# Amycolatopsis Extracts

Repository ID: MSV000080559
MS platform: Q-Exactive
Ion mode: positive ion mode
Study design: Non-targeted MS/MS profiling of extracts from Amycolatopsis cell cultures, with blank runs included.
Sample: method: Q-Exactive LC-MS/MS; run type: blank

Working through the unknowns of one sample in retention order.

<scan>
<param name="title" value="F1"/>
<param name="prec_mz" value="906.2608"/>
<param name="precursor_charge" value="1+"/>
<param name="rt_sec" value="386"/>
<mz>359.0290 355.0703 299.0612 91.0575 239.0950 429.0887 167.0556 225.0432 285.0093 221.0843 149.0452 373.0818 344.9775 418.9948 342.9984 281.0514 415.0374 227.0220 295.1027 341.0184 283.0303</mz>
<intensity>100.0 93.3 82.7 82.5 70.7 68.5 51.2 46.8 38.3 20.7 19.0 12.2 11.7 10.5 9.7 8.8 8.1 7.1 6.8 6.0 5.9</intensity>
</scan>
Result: Reads as siloxane background ion.

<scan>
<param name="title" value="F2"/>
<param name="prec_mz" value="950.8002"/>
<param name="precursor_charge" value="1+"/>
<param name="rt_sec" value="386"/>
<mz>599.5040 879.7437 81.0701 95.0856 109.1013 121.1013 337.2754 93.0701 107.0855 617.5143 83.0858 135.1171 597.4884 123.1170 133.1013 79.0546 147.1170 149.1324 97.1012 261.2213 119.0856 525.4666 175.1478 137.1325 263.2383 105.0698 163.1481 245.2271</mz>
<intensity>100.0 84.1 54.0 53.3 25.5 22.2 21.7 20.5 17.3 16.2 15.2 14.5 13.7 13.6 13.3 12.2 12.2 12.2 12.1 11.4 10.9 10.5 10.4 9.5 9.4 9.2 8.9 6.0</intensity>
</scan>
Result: Best ion formula, uncertain: C57H108NO9+.
Peak assignments: 79.0546 C6H7+ | 81.0701 C6H9+ | 83.0858 C6H11+ | 93.0701 C7H9+ | 95.0856 C7H11+ | 97.1012 C7H13+ | 105.0698 C8H9+ | 107.0855 C8H11+ | 109.1013 C8H13+ | 119.0856 C9H11+ | 121.1013 C9H13+ | 123.1170 C9H15+ | 133.1013 C10H13+ | 135.1171 C10H15+ | 137.1325 C10H17+ | 147.1170 C11H15+ | 149.1324 C11H17+ | 163.1481 C12H19+ | 175.1478 C13H19+ | 245.2271 C18H29+ | 261.2213 C18H29O+ | 263.2383 C18H31O+ | 337.2754 C21H37O3+ | 617.5143 C39H69O5+ | 879.7437 C57H99O6+ loss of H9NO3

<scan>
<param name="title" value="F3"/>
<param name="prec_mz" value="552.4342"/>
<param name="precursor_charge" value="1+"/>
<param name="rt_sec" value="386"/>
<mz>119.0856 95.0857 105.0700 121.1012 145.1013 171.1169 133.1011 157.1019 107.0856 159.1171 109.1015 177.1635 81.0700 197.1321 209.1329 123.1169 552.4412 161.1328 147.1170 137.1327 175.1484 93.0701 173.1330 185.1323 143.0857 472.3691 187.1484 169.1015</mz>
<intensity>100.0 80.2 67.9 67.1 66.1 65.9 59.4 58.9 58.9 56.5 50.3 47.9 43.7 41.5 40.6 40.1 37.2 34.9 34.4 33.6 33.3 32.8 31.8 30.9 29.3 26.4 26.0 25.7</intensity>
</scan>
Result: Low-mass fragments fit 173.1330 C13H17+, 169.1015 C13H13+, 161.1328 C12H17+, 159.1171 C12H15+, 157.1019 C12H13+, 147.1170 C11H15+, 145.1013 C11H13+, 143.0857 C11H11+, 137.1327 C10H17+, 123.1169 C9H15+, 121.1012 C9H13+, 109.1015 C8H13+, 107.0856 C8H11+, 105.0700 C8H9+, 95.0857 C7H11+, 93.0701 C7H9+, 81.0700 C6H9+.

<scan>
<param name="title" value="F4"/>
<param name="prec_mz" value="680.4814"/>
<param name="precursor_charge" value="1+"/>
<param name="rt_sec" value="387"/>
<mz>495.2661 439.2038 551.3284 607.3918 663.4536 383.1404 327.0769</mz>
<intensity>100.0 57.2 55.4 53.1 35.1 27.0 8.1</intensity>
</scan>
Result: Likely Tris(2,4-di-tert-butylphenyl)phosphate, CC(C)(C)c1ccc(OP(=O)(Oc2ccc(C(C)(C)C)cc2C(C)(C)C)Oc2ccc(C(C)(C)C)cc2C(C)(C)C)c(C(C)(C)C)c1 (C42H63O4P, [M+NH4]+).
Peak assignments: 327.0769 C18H16O4P+ | 383.1404 C22H24O4P+ | 439.2038 C26H32O4P+ | 495.2661 C30H40O4P+ | 551.3284 C34H48O4P+ | 607.3918 C38H56O4P+ loss of C4H11N | 663.4536 C42H64O4P+ loss of NH3
Chance of each structure for C42H63O4P [M+NH4]+: 84% Tris(2,4-di-tert-butylphenyl)phosphate, CC(C)(C)c1ccc(OP(=O)(Oc2ccc(C(C)(C)C)cc2C(C)(C)C)Oc2ccc(C(C)(C)C)cc2C(C)(C)C)c(C(C)(C)C)c1 | 16% something else

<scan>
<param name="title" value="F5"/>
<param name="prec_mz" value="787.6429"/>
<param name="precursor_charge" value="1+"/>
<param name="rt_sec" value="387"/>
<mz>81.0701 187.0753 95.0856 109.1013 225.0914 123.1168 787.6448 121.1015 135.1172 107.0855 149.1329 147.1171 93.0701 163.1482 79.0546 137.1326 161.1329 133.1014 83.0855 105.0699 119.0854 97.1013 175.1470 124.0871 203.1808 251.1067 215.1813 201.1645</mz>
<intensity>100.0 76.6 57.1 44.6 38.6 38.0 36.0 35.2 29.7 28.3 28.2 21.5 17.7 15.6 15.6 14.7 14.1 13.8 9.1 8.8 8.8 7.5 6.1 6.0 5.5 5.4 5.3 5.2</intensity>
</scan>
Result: Best ion formula, uncertain: C56H83O2+. Class: Prenol lipids.
Peak assignments: 79.0546 C6H7+ | 81.0701 C6H9+ | 83.0855 C6H11+ | 93.0701 C7H9+ | 95.0856 C7H11+ | 97.1013 C7H13+ | 105.0699 C8H9+ | 107.0855 C8H11+ | 109.1013 C8H13+ | 119.0854 C9H11+ | 121.1015 C9H13+ | 123.1168 C9H15+ | 133.1014 C10H13+ | 135.1172 C10H15+ | 137.1326 C10H17+ | 147.1171 C11H15+ | 149.1329 C11H17+ | 161.1329 C12H17+ | 163.1482 C12H19+ | 175.1470 C13H19+ | 187.0753 C12H11O2+ | 201.1645 C15H21+ | 203.1808 C15H23+ | 215.1813 C16H23+ | 225.0914 C15H13O2+ | 251.1067 C17H15O2+ | 787.6448 precursor

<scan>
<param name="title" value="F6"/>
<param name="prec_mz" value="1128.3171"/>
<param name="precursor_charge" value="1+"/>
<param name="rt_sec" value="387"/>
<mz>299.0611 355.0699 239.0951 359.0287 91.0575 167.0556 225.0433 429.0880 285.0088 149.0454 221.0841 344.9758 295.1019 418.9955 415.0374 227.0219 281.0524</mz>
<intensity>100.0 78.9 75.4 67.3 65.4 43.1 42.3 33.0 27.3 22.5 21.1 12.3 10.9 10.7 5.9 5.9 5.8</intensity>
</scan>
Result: Reads as siloxane background ion.

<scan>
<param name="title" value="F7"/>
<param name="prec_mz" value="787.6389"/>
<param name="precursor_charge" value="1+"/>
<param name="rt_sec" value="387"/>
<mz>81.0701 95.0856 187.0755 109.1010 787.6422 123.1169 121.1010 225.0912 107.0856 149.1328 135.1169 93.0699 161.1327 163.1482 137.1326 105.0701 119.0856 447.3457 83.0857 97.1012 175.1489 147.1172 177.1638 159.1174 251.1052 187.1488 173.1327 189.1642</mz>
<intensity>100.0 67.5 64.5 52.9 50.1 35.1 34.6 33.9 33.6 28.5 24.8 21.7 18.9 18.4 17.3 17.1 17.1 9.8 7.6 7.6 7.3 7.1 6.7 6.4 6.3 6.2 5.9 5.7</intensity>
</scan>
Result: C56H83O2+; most likely C56H82O2 as [M+H]+. No structure assigned. Class: Prenol lipids.
Peak assignments: 81.0701 C6H9+ | 83.0857 C6H11+ | 93.0699 C7H9+ | 95.0856 C7H11+ | 97.1012 C7H13+ | 105.0701 C8H9+ | 107.0856 C8H11+ | 109.1010 C8H13+ | 119.0856 C9H11+ | 121.1010 C9H13+ | 123.1169 C9H15+ | 135.1169 C10H15+ | 137.1326 C10H17+ | 147.1172 C11H15+ | 149.1328 C11H17+ | 159.1174 C12H15+ | 161.1327 C12H17+ | 163.1482 C12H19+ | 173.1327 C13H17+ | 175.1489 C13H19+ | 177.1638 C13H21+ | 187.0755 C12H11O2+ | 187.1488 C14H19+ | 189.1642 C14H21+ | 225.0912 C15H13O2+ | 251.1052 C17H15O2+ | 787.6422 precursor
Chance of each structure for C56H82O2 [M+H]+: 16% beta-dihydromenaquinone-9, CC(C)=CCCC(C)=CCCC(C)=CCCC(C)=CCCC(C)=CCCC(C)=CCCC(C)=CCCC(C)CCCC(C)=CCC1=C(C)C(=O)c2ccccc2C1=O | 84% something else

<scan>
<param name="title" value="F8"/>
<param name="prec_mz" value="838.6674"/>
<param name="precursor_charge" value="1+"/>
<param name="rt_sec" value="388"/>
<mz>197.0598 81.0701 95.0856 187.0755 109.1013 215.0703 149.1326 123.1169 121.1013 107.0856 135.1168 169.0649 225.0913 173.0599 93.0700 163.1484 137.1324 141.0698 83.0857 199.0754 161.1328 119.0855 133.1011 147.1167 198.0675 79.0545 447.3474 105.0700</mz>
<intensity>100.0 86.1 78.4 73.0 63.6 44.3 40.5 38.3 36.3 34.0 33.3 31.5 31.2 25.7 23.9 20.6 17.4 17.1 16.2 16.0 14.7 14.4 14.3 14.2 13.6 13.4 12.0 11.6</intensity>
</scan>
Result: Low-mass fragments fit 163.1484 C12H19+, 161.1328 C12H17+, 149.1326 C11H17+, 123.1169 C9H15+, 121.1013 C9H13+, 109.1013 C8H13+, 107.0856 C8H11+, 105.0700 C8H9+, 95.0856 C7H11+, 93.0700 C7H9+, 83.0857 C6H11+, 81.0701 C6H9+, 79.0545 C6H7+.

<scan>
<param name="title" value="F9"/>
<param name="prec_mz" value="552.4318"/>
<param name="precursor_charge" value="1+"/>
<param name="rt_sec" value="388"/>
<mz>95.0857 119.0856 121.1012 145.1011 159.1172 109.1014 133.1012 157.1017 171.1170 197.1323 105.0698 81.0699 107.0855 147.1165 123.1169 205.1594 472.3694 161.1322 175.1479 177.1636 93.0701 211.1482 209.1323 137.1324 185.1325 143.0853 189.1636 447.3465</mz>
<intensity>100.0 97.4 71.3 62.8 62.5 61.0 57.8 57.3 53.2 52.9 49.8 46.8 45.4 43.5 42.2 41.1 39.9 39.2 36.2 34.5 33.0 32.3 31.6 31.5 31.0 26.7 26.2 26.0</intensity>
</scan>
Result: Low-mass fragments fit 159.1172 C12H15+, 157.1017 C12H13+, 123.1169 C9H15+, 109.1014 C8H13+, 95.0857 C7H11+, 93.0701 C7H9+, 81.0699 C6H9+.

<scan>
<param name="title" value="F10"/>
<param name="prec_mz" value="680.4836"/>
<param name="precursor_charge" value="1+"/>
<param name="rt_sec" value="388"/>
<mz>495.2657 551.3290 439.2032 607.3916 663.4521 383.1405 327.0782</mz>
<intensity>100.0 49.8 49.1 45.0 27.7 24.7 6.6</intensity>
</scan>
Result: Likely Tris(2,4-di-tert-butylphenyl)phosphate, CC(C)(C)c1ccc(OP(=O)(Oc2ccc(C(C)(C)C)cc2C(C)(C)C)Oc2ccc(C(C)(C)C)cc2C(C)(C)C)c(C(C)(C)C)c1 (C42H63O4P, [M+NH4]+). Class: Organic phosphoric acids and derivatives.
Peak assignments: 383.1405 C22H24O4P+ | 439.2032 C26H32O4P+ | 495.2657 C30H40O4P+ | 551.3290 C34H48O4P+ | 607.3916 C38H56O4P+ loss of C4H11N | 663.4521 C42H64O4P+ loss of NH3
Chance of each structure for C42H63O4P [M+NH4]+: 84% Tris(2,4-di-tert-butylphenyl)phosphate, CC(C)(C)c1ccc(OP(=O)(Oc2ccc(C(C)(C)C)cc2C(C)(C)C)Oc2ccc(C(C)(C)C)cc2C(C)(C)C)c(C(C)(C)C)c1 | 16% something else

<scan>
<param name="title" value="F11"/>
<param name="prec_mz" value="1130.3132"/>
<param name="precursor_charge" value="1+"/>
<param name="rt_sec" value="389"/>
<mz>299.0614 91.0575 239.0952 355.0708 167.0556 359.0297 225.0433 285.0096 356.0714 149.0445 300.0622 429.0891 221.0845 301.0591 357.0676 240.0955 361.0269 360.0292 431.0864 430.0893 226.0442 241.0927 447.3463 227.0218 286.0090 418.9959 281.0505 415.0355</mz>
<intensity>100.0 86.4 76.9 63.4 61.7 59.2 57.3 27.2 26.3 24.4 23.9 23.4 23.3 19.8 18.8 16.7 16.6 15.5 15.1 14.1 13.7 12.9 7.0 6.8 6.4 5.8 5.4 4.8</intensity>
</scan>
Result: Reads as siloxane background ion.

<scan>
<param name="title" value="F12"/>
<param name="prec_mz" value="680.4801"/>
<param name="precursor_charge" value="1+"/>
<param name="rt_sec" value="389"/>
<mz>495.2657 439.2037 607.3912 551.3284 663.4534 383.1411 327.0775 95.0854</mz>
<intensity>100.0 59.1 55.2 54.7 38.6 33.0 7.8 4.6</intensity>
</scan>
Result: Likely Tris(2,4-di-tert-butylphenyl)phosphate, CC(C)(C)c1ccc(OP(=O)(Oc2ccc(C(C)(C)C)cc2C(C)(C)C)Oc2ccc(C(C)(C)C)cc2C(C)(C)C)c(C(C)(C)C)c1 (C42H63O4P, [M+NH4]+). Class: Organic phosphoric acids and derivatives.
Peak assignments: 95.0854 C7H11+ | 327.0775 C18H16O4P+ | 383.1411 C22H24O4P+ | 439.2037 C26H32O4P+ | 495.2657 C30H40O4P+ | 551.3284 C34H48O4P+ | 607.3912 C38H56O4P+ loss of C4H11N | 663.4534 C42H64O4P+ loss of NH3
Chance of each structure for C42H63O4P [M+NH4]+: 84% Tris(2,4-di-tert-butylphenyl)phosphate, CC(C)(C)c1ccc(OP(=O)(Oc2ccc(C(C)(C)C)cc2C(C)(C)C)Oc2ccc(C(C)(C)C)cc2C(C)(C)C)c(C(C)(C)C)c1 | 16% something else

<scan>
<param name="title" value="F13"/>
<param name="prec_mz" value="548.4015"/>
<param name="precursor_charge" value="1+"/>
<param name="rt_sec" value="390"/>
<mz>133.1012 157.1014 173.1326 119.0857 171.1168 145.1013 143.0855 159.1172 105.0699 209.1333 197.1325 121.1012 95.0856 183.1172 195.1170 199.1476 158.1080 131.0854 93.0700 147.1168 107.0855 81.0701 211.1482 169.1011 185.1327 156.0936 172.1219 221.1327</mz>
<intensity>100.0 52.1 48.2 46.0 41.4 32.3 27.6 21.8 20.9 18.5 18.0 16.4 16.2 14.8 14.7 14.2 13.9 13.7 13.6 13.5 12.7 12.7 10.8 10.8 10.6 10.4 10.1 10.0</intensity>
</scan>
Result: Low-mass fragments fit 159.1172 C12H15+, 157.1014 C12H13+, 145.1013 C11H13+, 121.1012 C9H13+, 119.0857 C9H11+, 105.0699 C8H9+, 95.0856 C7H11+, 93.0700 C7H9+, 81.0701 C6H9+.

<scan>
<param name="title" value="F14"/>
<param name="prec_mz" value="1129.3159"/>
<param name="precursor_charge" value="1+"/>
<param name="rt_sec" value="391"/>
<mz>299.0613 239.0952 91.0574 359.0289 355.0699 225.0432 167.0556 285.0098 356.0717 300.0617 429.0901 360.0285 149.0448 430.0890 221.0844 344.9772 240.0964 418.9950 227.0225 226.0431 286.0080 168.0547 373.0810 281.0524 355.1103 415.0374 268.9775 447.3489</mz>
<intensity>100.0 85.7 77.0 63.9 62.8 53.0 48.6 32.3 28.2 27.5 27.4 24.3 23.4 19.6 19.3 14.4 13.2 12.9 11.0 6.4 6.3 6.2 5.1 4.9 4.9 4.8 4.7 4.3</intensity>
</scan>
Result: Reads as siloxane background ion.

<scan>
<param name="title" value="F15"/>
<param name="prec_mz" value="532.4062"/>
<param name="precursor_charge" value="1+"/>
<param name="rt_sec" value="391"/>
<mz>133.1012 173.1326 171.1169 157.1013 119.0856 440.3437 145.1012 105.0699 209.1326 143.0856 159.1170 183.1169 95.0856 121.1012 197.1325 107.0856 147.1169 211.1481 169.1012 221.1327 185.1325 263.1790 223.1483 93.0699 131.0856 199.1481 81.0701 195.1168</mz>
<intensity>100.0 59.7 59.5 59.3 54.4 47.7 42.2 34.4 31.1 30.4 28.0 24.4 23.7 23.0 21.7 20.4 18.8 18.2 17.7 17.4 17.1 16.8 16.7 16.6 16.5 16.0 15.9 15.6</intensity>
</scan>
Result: Low-mass fragments fit 159.1170 C12H15+, 157.1013 C12H13+, 121.1012 C9H13+, 119.0856 C9H11+, 107.0856 C8H11+, 105.0699 C8H9+, 95.0856 C7H11+, 93.0699 C7H9+, 81.0701 C6H9+.

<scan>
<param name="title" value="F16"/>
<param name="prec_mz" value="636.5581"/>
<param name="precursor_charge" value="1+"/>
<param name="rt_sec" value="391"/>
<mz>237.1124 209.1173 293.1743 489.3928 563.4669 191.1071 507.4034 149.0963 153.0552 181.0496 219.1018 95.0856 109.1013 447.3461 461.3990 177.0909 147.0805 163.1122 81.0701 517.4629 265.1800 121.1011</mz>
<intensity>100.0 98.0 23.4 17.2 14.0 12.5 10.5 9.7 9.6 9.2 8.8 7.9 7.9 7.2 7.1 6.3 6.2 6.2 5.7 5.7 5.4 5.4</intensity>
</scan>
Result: C39H74NO5+; most likely C39H70O5 as [M+NH4]+. No structure assigned.
Peak assignments: 81.0701 C6H9+ | 95.0856 C7H11+ | 109.1013 C8H13+ | 121.1011 C9H13+ | 147.0805 C10H11O+ | 149.0963 C10H13O+ | 153.0552 C8H9O3+ | 163.1122 C11H15O+ | 177.0909 C11H13O2+ | 181.0496 C9H9O4+ | 191.1071 C12H15O2+ | 209.1173 C12H17O3+ | 219.1018 C13H15O3+ | 237.1124 C13H17O4+ | 265.1800 C16H25O3+ | 293.1743 C17H25O4+ | 461.3990 C30H53O3+ | 507.4034 C31H55O5+ | 517.4629 C34H61O3+ | 563.4669 C35H63O5+ loss of C4H11N

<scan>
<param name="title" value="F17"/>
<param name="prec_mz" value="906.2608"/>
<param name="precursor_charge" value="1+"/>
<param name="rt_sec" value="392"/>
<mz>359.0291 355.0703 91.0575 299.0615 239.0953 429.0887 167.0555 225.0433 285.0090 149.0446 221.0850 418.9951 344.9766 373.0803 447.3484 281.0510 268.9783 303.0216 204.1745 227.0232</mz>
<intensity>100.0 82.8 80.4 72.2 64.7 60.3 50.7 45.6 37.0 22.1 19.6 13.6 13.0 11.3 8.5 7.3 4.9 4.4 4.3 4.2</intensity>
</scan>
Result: Reads as siloxane background ion.

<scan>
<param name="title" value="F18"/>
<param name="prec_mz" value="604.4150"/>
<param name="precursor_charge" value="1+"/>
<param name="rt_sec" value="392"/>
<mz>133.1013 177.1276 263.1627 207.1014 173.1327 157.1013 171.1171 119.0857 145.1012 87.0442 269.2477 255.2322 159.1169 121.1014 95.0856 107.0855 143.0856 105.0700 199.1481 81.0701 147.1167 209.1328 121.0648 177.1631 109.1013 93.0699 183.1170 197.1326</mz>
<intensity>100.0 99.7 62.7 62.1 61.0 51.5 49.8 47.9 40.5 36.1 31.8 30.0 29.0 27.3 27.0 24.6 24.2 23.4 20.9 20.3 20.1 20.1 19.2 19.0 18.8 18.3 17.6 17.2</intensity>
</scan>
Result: Low-mass fragments fit 171.1171 C13H15+, 159.1169 C12H15+, 157.1013 C12H13+, 133.1013 C10H13+, 121.1014 C9H13+, 119.0857 C9H11+, 109.1013 C8H13+, 105.0700 C8H9+, 95.0856 C7H11+, 93.0699 C7H9+, 87.0442 C4H7O2+, 81.0701 C6H9+.

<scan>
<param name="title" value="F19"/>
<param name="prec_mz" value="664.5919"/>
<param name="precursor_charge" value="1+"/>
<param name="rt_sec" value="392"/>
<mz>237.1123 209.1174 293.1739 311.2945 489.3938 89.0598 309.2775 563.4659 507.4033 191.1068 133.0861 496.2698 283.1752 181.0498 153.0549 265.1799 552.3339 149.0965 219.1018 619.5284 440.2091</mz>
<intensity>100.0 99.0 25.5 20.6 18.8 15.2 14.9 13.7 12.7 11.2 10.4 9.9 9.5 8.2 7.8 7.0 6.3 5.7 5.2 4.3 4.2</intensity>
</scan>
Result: Best ion formula, uncertain: C41H78NO5+. This scan alone may not settle the call.
Peak assignments: 149.0965 C10H13O+ | 153.0549 C8H9O3+ | 181.0498 C9H9O4+ | 191.1068 C12H15O2+ | 209.1174 C12H17O3+ | 219.1018 C13H15O3+ | 237.1123 C13H17O4+ | 265.1799 C16H25O3+ | 293.1739 C17H25O4+ | 309.2775 C20H37O2+ | 311.2945 C20H39O2+ | 507.4033 C31H55O5+ | 563.4659 C35H63O5+ | 619.5284 C39H71O5+ loss of C2H7N
